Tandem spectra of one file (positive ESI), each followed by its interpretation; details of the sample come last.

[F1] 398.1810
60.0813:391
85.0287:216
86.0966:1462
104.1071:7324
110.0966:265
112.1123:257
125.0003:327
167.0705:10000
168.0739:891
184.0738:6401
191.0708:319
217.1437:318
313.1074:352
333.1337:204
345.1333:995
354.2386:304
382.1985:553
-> Tentative formulas, best first: C19H28NO8+, score 0.69. If C19H28NO8+: fragments: 345.1333 C19H21O6+, 167.0705 C9H11O3+. RT = 134 s

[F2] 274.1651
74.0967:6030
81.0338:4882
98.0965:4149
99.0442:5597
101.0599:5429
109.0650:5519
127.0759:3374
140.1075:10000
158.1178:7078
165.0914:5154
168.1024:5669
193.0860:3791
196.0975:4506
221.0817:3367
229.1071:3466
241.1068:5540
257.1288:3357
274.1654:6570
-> Tentative composition C13H24NO5+. Estimated probability 0.63. RT = 118 s.
Peaks:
- 274.1654: C13H24NO5+ (precursor)
- 229.1071: C11H17O5+ (loss of C2H7N)
- 196.0975: C10H14NO3+ (loss of C3H10O2)
- 193.0860: C11H13O3+ (loss of C2H11NO2)
- 168.1024: C9H14NO2+ (loss of C4H10O3)
- 165.0914: C10H13O2+ (loss of C3H11NO3)
- 158.1178: C8H16NO2+ (loss of C5H8O3)
- 140.1075: C8H14NO+ (loss of C5H10O4)
- 127.0759: C7H11O2+ (loss of C6H13NO3)
- 109.0650: C7H9O+ (loss of C6H15NO4)
- 101.0599: C5H9O2+ (loss of C8H15NO3)
- 99.0442: C5H7O2+ (loss of C8H17NO3)
- 98.0965: C6H12N+ (loss of C7H12O5)
- 81.0338: C5H5O+ (loss of C8H19NO4)
- 74.0967: C4H12N+

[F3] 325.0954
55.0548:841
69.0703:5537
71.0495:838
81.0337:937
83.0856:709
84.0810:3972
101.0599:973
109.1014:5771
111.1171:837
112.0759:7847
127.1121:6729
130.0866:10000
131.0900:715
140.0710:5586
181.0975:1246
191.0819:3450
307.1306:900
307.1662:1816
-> C15H18ClN2O4+; most likely C15H17ClN2O4 as [M+H]+. No structure assigned. Estimated probability 0.81. RT = 145 s.
Peaks:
- 191.0819: C10H11N2O2+ (loss of C5H7ClO2)
- 181.0975: C9H13N2O2+ (loss of C6H5ClO2)
- 140.0710: C7H10NO2+ (loss of C8H8ClNO2)
- 130.0866: C6H12NO2+ (loss of C9H6ClNO2)
- 127.1121: C8H15O+ (loss of C7H3ClN2O3)
- 112.0759: C6H10NO+
- 111.1171: C8H15+
- 109.1014: C8H13+
- 101.0599: C5H9O2+
- 84.0810: C5H10N+
- 83.0856: C6H11+
- 81.0337: C5H5O+
- 71.0495: C4H7O+
- 69.0703: C5H9+
- 55.0548: C4H7+

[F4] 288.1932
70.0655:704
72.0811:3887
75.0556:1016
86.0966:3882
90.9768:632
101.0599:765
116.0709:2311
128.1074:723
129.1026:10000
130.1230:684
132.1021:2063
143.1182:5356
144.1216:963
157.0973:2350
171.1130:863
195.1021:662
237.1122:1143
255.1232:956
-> C13H26N3O4+; most likely C13H25N3O4 as [M+H]+. No structure assigned. Estimated probability 0.90. RT = 122 s.
Peaks:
- 195.1021: C11H15O3+ (loss of C2H11N3O)
- 171.1130: C8H15N2O2+ (loss of C5H11NO2)
- 157.0973: C7H13N2O2+ (loss of C6H13NO2)
- 143.1182: C7H15N2O+ (loss of C6H11NO3)
- 132.1021: C6H14NO2+ (loss of C7H12N2O2)
- 130.1230: C7H16NO+ (loss of C6H10N2O3)
- 129.1026: C6H13N2O+ (loss of C7H13NO3)
- 128.1074: C7H14NO+ (loss of C6H12N2O3)
- 116.0709: C5H10NO2+ (loss of C8H16N2O2)
- 101.0599: C5H9O2+ (loss of C8H17N3O2)
- 86.0966: C5H12N+
- 75.0556: C2H7N2O+
- 72.0811: C4H10N+
- 70.0655: C4H8N+

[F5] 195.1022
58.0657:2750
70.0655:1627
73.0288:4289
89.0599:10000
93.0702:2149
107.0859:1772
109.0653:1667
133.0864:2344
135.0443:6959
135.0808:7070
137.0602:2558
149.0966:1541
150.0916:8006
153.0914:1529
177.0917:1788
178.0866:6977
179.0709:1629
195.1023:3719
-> Precursor loses H2O to 177.0917, C2H2O to 153.0914, CH2O2 to 149.0966, C2H4O2 to 135.0808. Fragments with one fitting formula: 150.0916 C9H12NO+, 149.0966 C10H13O+, 135.0808 C9H11O+, 109.0653 C7H9O+, 107.0859 C8H11+, 93.0702 C7H9+, 89.0599 C4H9O2+, 73.0288 C3H5O2+, 70.0655 C4H8N+, 58.0657 C3H8N+. Possible markers: 89.0599 (polyethylene glycol unit), 70.0655 (proline immonium). RT = 124 s

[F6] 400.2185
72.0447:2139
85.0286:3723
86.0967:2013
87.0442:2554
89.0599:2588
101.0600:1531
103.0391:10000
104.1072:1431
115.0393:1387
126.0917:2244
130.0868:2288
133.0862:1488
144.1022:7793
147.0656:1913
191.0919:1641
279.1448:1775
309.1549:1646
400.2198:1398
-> Tentative composition C16H34NO10+. Estimated probability 0.63. RT = 141 s.
Peaks:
- 400.2198: C16H34NO10+ (precursor)
- 309.1549: C13H25O8+ (loss of C3H9NO2)
- 279.1448: C12H23O7+ (loss of C4H11NO3)
- 191.0919: C8H15O5+
- 147.0656: C6H11O4+
- 133.0862: C6H13O3+
- 115.0393: C5H7O3+
- 103.0391: C4H7O3+
- 101.0600: C5H9O2+
- 89.0599: C4H9O2+
- 87.0442: C4H7O2+
- 85.0286: C4H5O2+

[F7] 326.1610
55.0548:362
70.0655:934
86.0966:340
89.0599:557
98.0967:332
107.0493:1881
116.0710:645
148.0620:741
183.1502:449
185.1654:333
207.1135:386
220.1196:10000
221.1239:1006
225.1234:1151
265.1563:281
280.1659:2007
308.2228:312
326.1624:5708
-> Fragments with one fitting formula: 148.0620 C6H6N5+, 116.0710 C5H10NO2+, 107.0493 C7H7O+, 89.0599 C4H9O2+, 70.0655 C4H8N+. Tentative formulas, best first: C17H28NOS2+, score 0.20. RT = 123 s

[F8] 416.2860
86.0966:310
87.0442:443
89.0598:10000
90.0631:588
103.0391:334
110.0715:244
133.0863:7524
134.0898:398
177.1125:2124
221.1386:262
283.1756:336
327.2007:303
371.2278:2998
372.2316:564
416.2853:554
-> C18H42NO9+; most likely C18H38O9 as [M+NH4]+. No structure assigned. Likely class: Organooxygen compounds. Estimated probability 0.84. RT = 145 s.
Chance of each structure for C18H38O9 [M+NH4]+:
- 3,6,9,12,15,18,21,24-octaoxahexacosan-1-ol, CCOCCOCCOCCOCCOCCOCCOCCOCCO (41%)
- something else (59%)
Peaks:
- 416.2853: C18H42NO9+ (precursor)
- 371.2278: C16H35O9+ (loss of C2H7N)
- 177.1125: C8H17O4+
- 133.0863: C6H13O3+
- 89.0598: C4H9O2+
- 87.0442: C4H7O2+

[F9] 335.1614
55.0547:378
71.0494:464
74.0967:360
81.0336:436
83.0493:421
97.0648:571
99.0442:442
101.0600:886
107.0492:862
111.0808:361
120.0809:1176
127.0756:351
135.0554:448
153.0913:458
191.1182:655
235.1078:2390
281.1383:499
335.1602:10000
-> Tentative composition C17H23N2O5+. A better scan would help confirm this. Estimated probability 0.81. RT = 145 s.
Peaks:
- 335.1602: C17H23N2O5+ (precursor)
- 281.1383: C15H21O5+ (loss of C2H2N2)
- 235.1078: C12H15N2O3+ (loss of C5H8O2)
- 191.1182: C11H15N2O+ (loss of C6H8O4)
- 153.0913: C9H13O2+ (loss of C8H10N2O3)
- 135.0554: C7H7N2O+
- 127.0756: C7H11O2+
- 120.0809: C8H10N+
- 111.0808: C7H11O+
- 107.0492: C7H7O+
- 101.0600: C5H9O2+
- 99.0442: C5H7O2+
- 97.0648: C6H9O+
- 83.0493: C5H7O+
- 81.0336: C5H5O+
- 74.0967: C4H12N+
- 71.0494: C4H7O+
- 55.0547: C4H7+

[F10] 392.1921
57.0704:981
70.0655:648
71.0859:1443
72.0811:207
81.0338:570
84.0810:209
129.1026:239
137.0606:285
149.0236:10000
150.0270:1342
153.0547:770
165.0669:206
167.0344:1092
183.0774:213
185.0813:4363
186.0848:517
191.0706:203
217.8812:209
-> Tentative composition C17H30NO9+. Estimated probability 0.60. RT = 128 s.
Peaks:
- 185.0813: C9H13O4+
- 167.0344: C8H7O4+
- 153.0547: C8H9O3+
- 149.0236: C8H5O3+
- 81.0338: C5H5O+
- 71.0859: C5H11+
- 57.0704: C4H9+

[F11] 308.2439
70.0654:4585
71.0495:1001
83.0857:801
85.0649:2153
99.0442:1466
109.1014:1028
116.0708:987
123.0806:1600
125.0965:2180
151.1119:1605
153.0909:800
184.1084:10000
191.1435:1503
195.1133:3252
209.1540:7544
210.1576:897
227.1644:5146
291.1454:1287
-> Fragments with one fitting formula: 99.0442 C5H7O2+, 85.0649 C5H9O+, 83.0857 C6H11+, 71.0495 C4H7O+, 70.0654 C4H8N+. Possible markers: 70.0654 (proline immonium). RT = 117 s

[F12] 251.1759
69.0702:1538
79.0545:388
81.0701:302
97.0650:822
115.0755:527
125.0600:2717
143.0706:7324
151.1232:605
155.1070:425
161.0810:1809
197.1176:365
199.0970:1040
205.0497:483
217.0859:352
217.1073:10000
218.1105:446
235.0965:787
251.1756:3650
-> Tentative composition C14H23N2O2+. A better scan would help confirm this. Much of the strong signal is not assigned to this ion. RT = 132 s

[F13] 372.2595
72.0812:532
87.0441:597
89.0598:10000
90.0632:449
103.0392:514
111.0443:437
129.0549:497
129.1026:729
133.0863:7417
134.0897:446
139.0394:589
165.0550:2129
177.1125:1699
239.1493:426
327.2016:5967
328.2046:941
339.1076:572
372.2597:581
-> C16H38NO8+; most likely C16H34O8 as [M+NH4]+. No structure assigned. Likely class: Organooxygen compounds. Estimated probability 0.84. RT = 136 s.
Chance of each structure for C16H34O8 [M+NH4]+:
- CCOCCOCCOCCOCCOCCOCCOCCO (30%)
- CCC(O)COCCOCCOCCOCCOCCOCCO (5%)
- something else (65%)
Peaks:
- 372.2597: C16H38NO8+ (precursor)
- 327.2016: C14H31O8+ (loss of C2H7N)
- 239.1493: C10H23O6+ (loss of C6H15NO2)
- 177.1125: C8H17O4+ (loss of C8H21NO4)
- 165.0550: C9H9O3+
- 139.0394: C7H7O3+
- 133.0863: C6H13O3+
- 129.0549: C6H9O3+
- 111.0443: C6H7O2+
- 103.0392: C4H7O3+
- 89.0598: C4H9O2+
- 87.0441: C4H7O2+

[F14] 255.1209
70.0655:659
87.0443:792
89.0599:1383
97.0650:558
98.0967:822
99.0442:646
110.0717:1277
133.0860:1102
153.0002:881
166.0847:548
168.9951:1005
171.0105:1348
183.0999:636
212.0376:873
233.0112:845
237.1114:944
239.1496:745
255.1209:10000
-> Precursor loses H2O to 237.1114. Fragments with one fitting formula: 133.0860 C6H13O3+, 110.0717 C5H8N3+, 99.0442 C5H7O2+, 98.0967 C6H12N+, 97.0650 C6H9O+, 89.0599 C4H9O2+, 87.0443 C4H7O2+, 70.0655 C4H8N+. Possible markers: 133.0860 (polyethylene glycol unit), 110.0717 (histidine immonium), 89.0599 (polyethylene glycol unit). RT = 123 s

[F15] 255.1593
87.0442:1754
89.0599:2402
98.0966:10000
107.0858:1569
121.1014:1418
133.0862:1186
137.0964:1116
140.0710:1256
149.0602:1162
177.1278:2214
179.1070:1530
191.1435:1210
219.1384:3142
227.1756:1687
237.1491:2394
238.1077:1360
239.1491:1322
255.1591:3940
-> Tentative composition C14H23O4+. Estimated probability 0.62. RT = 121 s.
Chance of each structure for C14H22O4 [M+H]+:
- CC1COC2OC3(C)CCC4CCCC1C42OO3 (4%)
- Pathylactone A, CC(=O)CC1(C)C(C)CCC(O)C12CCC(=O)O2 (4%)
- CC1CCC2C(C)OC3OC4(C)CCC1C32OO4 (4%)
- something else (88%)
Peaks:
- 255.1591: C14H23O4+ (precursor)
- 237.1491: C14H21O3+ (loss of H2O)
- 219.1384: C14H19O2+ (loss of 2 H2O)
- 191.1435: C13H19O+ (loss of CH2O2 + H2O)
- 179.1070: C11H15O2+ (loss of C3H8O2)
- 177.1278: C12H17O+ (loss of C2H6O3)
- 137.0964: C9H13O+ (loss of C5H10O3)
- 121.1014: C9H13+ (loss of C5H10O4)
- 107.0858: C8H11+ (loss of C6H12O4)
- 87.0442: C4H7O2+ (loss of C10H16O2)

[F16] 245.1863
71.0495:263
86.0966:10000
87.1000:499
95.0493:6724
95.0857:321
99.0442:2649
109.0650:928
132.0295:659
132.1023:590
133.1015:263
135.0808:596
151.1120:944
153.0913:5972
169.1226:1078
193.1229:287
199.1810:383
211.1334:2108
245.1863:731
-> [M+H]+ of C12H24N2O3; a weak lead is Leucylleucine, CC(C)CC(N)C(=O)NC(CC(C)C)C(=O)O or something close to it. Likely class: Carboxylic acids and derivatives. Estimated probability 0.62. RT = 127 s.
Chance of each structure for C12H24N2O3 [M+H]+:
- H-Leu-Ile-OH, CCC(C)C(NC(=O)C(N)CC(C)C)C(=O)O (6%)
- Leucylleucine, CC(C)CC(N)C(=O)NC(CC(C)C)C(=O)O (5%)
- something else (89%)
Peaks:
- 245.1863: C12H25N2O3+ (precursor)
- 169.1226: C10H17O2+ (loss of C2H8N2O)
- 153.0913: C9H13O2+ (loss of C3H12N2O)
- 151.1120: C10H15O+ (loss of C2H10N2O2)
- 135.0808: C9H11O+ (loss of C3H14N2O2)
- 132.1023: C6H14NO2+ (loss of C6H11NO)
- 109.0650: C7H9O+ (loss of C5H16N2O2)
- 99.0442: C5H7O2+ (loss of C7H18N2O)
- 95.0493: C6H7O+ (loss of C6H18N2O2)
- 86.0966: C5H12N+ (loss of C7H13NO3)

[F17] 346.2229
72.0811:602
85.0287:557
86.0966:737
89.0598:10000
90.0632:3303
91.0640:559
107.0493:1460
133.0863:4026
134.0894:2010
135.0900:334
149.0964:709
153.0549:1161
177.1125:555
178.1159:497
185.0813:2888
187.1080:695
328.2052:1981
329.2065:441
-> Tentative composition C17H32NO6+. Estimated probability 0.66. RT = 133 s.
Peaks:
- 185.0813: C9H13O4+ (loss of C8H19NO2)
- 177.1125: C8H17O4+ (loss of C9H15NO2)
- 153.0549: C8H9O3+ (loss of C9H23NO3)
- 149.0964: C10H13O+ (loss of C7H19NO5)
- 133.0863: C6H13O3+
- 107.0493: C7H7O+
- 89.0598: C4H9O2+
- 85.0287: C4H5O2+

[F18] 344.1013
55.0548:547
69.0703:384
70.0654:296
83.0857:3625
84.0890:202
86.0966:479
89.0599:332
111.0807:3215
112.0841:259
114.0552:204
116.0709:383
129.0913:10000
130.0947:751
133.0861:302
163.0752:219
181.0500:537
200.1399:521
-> Fragments with one fitting formula: 129.0913 C7H13O2+, 111.0807 C7H11O+, 83.0857 C6H11+, 55.0548 C4H7+. Tentative formulas, best first: C14H19ClN3O5+, score 0.17. RT = 119 s

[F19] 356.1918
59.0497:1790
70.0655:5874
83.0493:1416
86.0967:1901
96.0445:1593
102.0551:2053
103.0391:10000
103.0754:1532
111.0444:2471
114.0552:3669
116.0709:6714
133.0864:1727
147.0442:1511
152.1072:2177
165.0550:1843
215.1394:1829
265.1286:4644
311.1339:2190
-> Precursor loses C2H7N to 311.1339, C3H9NO2 to 265.1286. Tentative formulas, best first: C14H30NO9+, score 0.83. If C14H30NO9+: fragment formulas: 311.1339 C12H23O9+, 265.1286 C11H21O7+, 165.0550 C9H9O3+, 152.1072 C9H14NO+, 147.0442 C9H7O2+, 133.0864 C6H13O3+, 111.0444 C6H7O2+, 103.0754 C5H11O2+, 103.0391 C4H7O3+, 83.0493 C5H7O+, 59.0497 C3H7O+. RT = 126 s

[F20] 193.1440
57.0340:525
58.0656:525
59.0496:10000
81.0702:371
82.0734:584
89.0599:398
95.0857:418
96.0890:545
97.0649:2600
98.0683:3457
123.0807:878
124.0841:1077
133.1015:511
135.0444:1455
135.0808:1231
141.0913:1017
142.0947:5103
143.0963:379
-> C9H21O4+; most likely C9H20O4 as [M+H]+. No structure assigned. Likely class: Organooxygen compounds. Estimated probability 0.81. RT = 133 s.
Peaks:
- 141.0913: C8H13O2+ (loss of CH8O2)
- 123.0807: C8H11O+ (loss of CH10O3)
- 97.0649: C6H9O+ (loss of C3H12O3)
- 95.0857: C7H11+ (loss of C2H10O4)
- 59.0496: C3H7O+ (loss of C6H14O3)
- 57.0340: C3H5O+ (loss of C6H16O3)

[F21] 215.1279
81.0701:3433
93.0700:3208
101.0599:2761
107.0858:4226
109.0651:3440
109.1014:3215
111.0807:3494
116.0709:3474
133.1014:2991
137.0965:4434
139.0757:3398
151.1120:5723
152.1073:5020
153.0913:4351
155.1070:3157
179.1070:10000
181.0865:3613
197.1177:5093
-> Precursor loses H2O to 197.1177, 2 H2O to 179.1070, C2H4O2 to 155.1070, CH2O2 + H2O to 151.1120. Fragments with one fitting formula: 155.1070 C9H15O2+, 152.1073 C9H14NO+, 151.1120 C10H15O+, 137.0965 C9H13O+, 111.0807 C7H11O+, 109.1014 C8H13+, 109.0651 C7H9O+, 107.0858 C8H11+, 101.0599 C5H9O2+, 93.0700 C7H9+, 81.0701 C6H9+. RT = 148 s

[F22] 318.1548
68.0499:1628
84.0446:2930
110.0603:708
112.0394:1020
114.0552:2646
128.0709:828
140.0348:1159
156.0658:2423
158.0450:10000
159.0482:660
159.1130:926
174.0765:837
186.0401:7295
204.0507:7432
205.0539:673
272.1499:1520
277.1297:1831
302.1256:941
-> Tentative composition C14H24NO7+. Estimated probability 0.78. RT = 125 s.
Peaks:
- 277.1297: C12H21O7+ (loss of C2H3N)
- 272.1499: C13H22NO5+ (loss of CH2O2)
- 204.0507: C7H10NO6+ (loss of C7H14O)
- 186.0401: C7H8NO5+ (loss of C7H16O2)
- 174.0765: C7H12NO4+ (loss of C7H12O3)
- 158.0450: C6H8NO4+ (loss of C8H16O3)
- 156.0658: C7H10NO3+ (loss of C7H14O4)
- 140.0348: C6H6NO3+ (loss of C8H18O4)
- 128.0709: C6H10NO2+ (loss of C8H14O5)
- 114.0552: C5H8NO2+
- 112.0394: C5H6NO2+
- 110.0603: C6H8NO+
- 84.0446: C4H6NO+
- 68.0499: C4H6N+

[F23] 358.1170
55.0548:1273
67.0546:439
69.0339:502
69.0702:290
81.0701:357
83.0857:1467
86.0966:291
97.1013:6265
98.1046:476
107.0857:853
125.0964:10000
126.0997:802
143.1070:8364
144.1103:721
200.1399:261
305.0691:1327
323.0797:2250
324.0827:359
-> C12H24NO9S+; most likely C12H20O9S as [M+NH4]+. No structure assigned. This ion alone may not settle the call. Estimated probability 0.79. RT = 148 s.
Peaks:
- 323.0797: C12H19O8S+ (loss of H2O + NH3)
- 305.0691: C12H17O7S+ (loss of 2 H2O + NH3)
- 143.1070: C8H15O2+
- 125.0964: C8H13O+
- 107.0857: C8H11+
- 97.1013: C7H13+
- 83.0857: C6H11+
- 69.0339: C4H5O+
- 67.0546: C5H7+
- 55.0548: C4H7+

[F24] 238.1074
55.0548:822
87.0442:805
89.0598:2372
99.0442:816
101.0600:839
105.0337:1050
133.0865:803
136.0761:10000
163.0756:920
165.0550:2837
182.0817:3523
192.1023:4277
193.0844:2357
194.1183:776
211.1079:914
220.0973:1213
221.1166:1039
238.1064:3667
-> [M+H]+ of C12H15NO4, probably 3-(4-hydroxyphenyl)-2-(propanoylamino)propanoic acid, CCC(=O)NC(Cc1ccc(O)cc1)C(=O)O. Likely class: Carboxylic acids and derivatives. Estimated probability 0.77. RT = 129 s.
Chance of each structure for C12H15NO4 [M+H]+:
- 3-(4-hydroxyphenyl)-2-(propanoylamino)propanoic acid, CCC(=O)NC(Cc1ccc(O)cc1)C(=O)O (77%)
- [2-(4-hydroxyphenyl)-1-(propanoylamino)ethyl] formate, CCC(=O)NC(Cc1ccc(O)cc1)OC=O (4%)
- something else (19%)
Peaks:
- 238.1064: C12H16NO4+ (precursor)
- 220.0973: C12H14NO3+ (loss of H2O)
- 194.1183: C11H16NO2+ (loss of CO2)
- 192.1023: C11H14NO2+ (loss of CH2O2)
- 182.0817: C9H12NO3+ (loss of C3H4O)
- 165.0550: C9H9O3+ (loss of C3H7NO)
- 163.0756: C10H11O2+ (loss of C2H5NO2)
- 136.0761: C8H10NO+ tyrosine immonium
- 133.0865: C6H13O3+ (loss of C6H3NO)
- 105.0337: C7H5O+ (loss of C5H11NO3)
- 101.0600: C5H9O2+ (loss of C7H7NO2)
- 99.0442: C5H7O2+ (loss of C7H9NO2)
- 89.0598: C4H9O2+ (loss of C8H7NO2)
- 87.0442: C4H7O2+ (loss of C8H9NO2)
- 55.0548: C4H7+ (loss of C8H9NO4)

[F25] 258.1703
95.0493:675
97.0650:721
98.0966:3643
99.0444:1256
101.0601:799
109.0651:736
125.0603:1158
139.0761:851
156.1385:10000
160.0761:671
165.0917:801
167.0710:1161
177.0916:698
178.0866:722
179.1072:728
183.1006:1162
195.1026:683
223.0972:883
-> C13H24NO4+; most likely C13H23NO4 as [M+H]+. No structure assigned. Estimated probability 0.78. RT = 124 s.
Peaks:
- 195.1026: C11H15O3+ (loss of C2H9NO)
- 179.1072: C11H15O2+ (loss of C2H9NO2)
- 178.0866: C10H12NO2+ (loss of C3H12O2)
- 177.0916: C11H13O2+ (loss of C2H11NO2)
- 165.0917: C10H13O2+ (loss of C3H11NO2)
- 160.0761: C10H10NO+ (loss of C3H14O3)
- 156.1385: C9H18NO+ (loss of C4H6O3)
- 139.0761: C8H11O2+ (loss of C5H13NO2)
- 125.0603: C7H9O2+ (loss of C6H15NO2)
- 109.0651: C7H9O+ (loss of C6H15NO3)
- 101.0601: C5H9O2+ (loss of C8H15NO2)
- 99.0444: C5H7O2+ (loss of C8H17NO2)
- 98.0966: C6H12N+ (loss of C7H12O4)
- 97.0650: C6H9O+ (loss of C7H15NO3)
- 95.0493: C6H7O+ (loss of C7H17NO3)

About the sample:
Species: Homo sapiens
Acquired on: Q Exactive
Study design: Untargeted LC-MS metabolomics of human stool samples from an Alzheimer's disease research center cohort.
Material: stool
Study: U19 Stanford ADRC Samples
MassIVE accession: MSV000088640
